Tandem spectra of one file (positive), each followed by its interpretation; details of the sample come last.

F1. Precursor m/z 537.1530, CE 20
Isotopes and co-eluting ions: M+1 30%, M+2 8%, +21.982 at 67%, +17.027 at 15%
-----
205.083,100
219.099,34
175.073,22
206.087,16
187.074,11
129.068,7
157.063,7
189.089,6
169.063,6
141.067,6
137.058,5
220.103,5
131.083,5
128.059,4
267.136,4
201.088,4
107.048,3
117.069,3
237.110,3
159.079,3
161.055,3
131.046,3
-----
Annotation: Best ion formula, uncertain: C25H29O13+. Eluted at 8.0 min.
Peak formulas, by exact mass: 219.099 C13H15O3+; 205.083 C12H13O3+; 189.089 C12H13O2+; 187.074 C12H11O2+; 175.073 C11H11O2+; 169.063 C12H9O+; 157.063 C11H9O+; 141.067 C11H9+; 137.058 C8H9O2+; 131.083 C10H11+; 129.068 C10H9+

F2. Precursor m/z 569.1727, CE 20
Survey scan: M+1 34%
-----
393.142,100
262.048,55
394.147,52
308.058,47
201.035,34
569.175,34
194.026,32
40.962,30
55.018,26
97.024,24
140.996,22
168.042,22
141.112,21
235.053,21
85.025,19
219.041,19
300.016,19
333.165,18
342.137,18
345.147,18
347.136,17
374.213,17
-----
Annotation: Best ion formula, uncertain: C28H29N2O11+. Eluted at 8.0 min.
Peak formulas, by exact mass: 569.175 C28H29N2O11+ (precursor); 394.147 C19H24NO8+; 393.142 C22H21N2O5+; 374.213 C25H28NO2+; 308.058 C10H14NO10+; 168.042 C11H6NO+; 55.018 C3H3O+
Chance of each structure for C28H28N2O11 [M+H]+: SN38 glucuronide, CCc1c2c(nc3ccc(OC4OC(C(=O)O)C(O)C(O)C4O)cc13)-c1cc3c(c(=O)n1C2)COC(=O)C3(O)CC: 49%; other: 51%

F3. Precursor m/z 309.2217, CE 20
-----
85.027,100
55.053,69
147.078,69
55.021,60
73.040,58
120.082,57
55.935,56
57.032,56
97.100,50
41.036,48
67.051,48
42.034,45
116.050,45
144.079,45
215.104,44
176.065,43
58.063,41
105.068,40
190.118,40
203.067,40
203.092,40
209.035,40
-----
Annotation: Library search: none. No confident formula. Small ions: 97.100 C7H13+, 73.040 C2H5N2O+, 58.063 C3H8N+, 57.032 C3H5O+, 55.053 C4H7+, 42.034 C2H4N+. Eluted at 8.0 min.

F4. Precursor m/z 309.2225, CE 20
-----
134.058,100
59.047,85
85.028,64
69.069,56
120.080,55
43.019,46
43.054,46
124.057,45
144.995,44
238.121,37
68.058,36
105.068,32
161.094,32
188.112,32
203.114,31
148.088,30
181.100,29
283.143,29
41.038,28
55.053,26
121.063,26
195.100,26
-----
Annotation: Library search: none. No confident formula. Small ions: 69.069 C5H9+, 59.047 C3H7O+, 55.053 C4H7+, 43.054 C3H7+, 43.019 C2H3O+, 41.038 C3H5+. The spectrum may be mixed. Eluted at 8.0 min.

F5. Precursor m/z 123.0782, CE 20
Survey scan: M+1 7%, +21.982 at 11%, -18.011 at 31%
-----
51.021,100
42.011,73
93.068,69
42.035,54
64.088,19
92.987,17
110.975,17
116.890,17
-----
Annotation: Best ion formula, uncertain: C8H11O+. This scan alone may not settle the call. Eluted at 8.0 min.
Peak formulas, by exact mass: 93.068 C7H9+ (CH2O lost); 51.021 C4H3+ (C4H8O lost)
Chance of each structure for C8H10O [M+H]+: 2,6-Xylenol, Cc1cccc(C)c1O: 11%; 3,4-Xylenol, Cc1ccc(O)cc1C: 3%; 2,4-dimethylphenol, Cc1ccc(O)c(C)c1: 3%; other: 83%

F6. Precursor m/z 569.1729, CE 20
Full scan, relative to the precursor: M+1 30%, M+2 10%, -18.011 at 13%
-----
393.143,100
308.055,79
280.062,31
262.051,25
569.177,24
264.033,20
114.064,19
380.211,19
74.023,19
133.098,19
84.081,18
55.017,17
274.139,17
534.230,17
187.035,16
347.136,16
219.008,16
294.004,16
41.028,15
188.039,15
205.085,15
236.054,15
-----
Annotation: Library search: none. Candidate ion formulas, none certain: C32H26N4NaO5+ 0.27. Losses from the precursor: C6H8O6 to 393.143. Small ions: 84.081 C5H10N+, 74.023 C2H4NO2+, 55.017 C3H3O+. Commonly read as 84.081 (lysine or pipecolate immonium), though other structures fit. Eluted at 8.0 min.

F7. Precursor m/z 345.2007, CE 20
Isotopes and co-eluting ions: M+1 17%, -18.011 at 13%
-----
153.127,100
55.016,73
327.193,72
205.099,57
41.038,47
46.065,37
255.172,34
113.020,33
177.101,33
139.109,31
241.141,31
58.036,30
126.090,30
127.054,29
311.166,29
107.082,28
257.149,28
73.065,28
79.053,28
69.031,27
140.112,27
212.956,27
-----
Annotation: Best ion formula, uncertain: C21H29O4+. This scan alone may not settle the call. Eluted at 8.0 min.
Peak formulas, by exact mass: 327.193 C21H27O3+ (H2O lost); 311.166 C20H23O3+ (CH6O lost); 257.149 C17H21O2+ (C4H8O2 lost); 255.172 C18H23O+ (C3H6O3 lost); 241.141 C13H21O4+; 153.127 C10H17O+; 127.054 C10H7+; 79.053 C6H7+; 73.065 C4H9O+; 69.031 C4H5O+; 55.016 C3H3O+; 41.038 C3H5+

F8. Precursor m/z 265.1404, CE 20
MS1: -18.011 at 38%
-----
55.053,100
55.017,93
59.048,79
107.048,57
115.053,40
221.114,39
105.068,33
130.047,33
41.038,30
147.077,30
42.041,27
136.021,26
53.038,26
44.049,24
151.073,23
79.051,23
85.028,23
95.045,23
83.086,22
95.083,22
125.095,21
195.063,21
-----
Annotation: Likely formula C15H20O4 ([M+H]+, ion C15H21O4+). This scan alone may not settle the call. Eluted at 8.0 min.
Peak formulas, by exact mass: 221.114 C13H17O3+ (C2H4O lost); 195.063 C10H11O4+ (C5H10 lost); 151.073 C9H11O2+; 125.095 C8H13O+; 115.053 C9H7+; 107.048 C7H7O+; 105.068 C8H9+; 85.028 C4H5O2+; 83.086 C6H11+; 59.048 C3H7O+; 55.053 C4H7+; 55.017 C3H3O+; 53.038 C4H5+; 41.038 C3H5+

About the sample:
Organism: Homo sapiens
MS platform: Bruker TIMS tof MS
Preparation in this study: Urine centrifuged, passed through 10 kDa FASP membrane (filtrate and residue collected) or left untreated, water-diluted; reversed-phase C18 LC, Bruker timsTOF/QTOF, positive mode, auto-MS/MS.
Sample metadata: material: urine; extract: untreated raw urine; factor: Metabolite peak Area; sample source: Urine; chromatography: Reversed phase; Bruker Intensity Solo 1.8 C18-2 (2.1 × 100 mm 1.8 μm 90 Å)
Title: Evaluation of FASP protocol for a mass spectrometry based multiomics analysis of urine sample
